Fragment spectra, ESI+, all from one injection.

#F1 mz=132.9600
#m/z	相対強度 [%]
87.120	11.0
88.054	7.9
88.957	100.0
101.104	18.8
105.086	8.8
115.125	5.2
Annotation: Likely inorganic or metal-containing ion. A better scan would help confirm this. Confidence 0.78. Retention 0.2 min.

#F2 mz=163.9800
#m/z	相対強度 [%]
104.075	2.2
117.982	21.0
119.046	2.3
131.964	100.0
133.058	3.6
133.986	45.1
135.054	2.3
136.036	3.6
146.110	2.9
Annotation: Likely inorganic or metal-containing ion. A better scan would help confirm this. Confidence 0.78. Retention 0.1 min.

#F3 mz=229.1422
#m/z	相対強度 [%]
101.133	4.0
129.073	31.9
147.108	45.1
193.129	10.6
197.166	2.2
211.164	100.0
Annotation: The ion is C12H21O4+. A better scan would help confirm this. Much of the strong signal is not assigned to this ion. Retention 0.1 min.

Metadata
Organism: Homo sapiens
Acquired on: LTQ Orbitrap Velos (Thermo Scientific)
Study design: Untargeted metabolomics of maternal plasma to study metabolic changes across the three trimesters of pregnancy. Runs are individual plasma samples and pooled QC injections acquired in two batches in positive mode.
Material: maternal plasma
Title: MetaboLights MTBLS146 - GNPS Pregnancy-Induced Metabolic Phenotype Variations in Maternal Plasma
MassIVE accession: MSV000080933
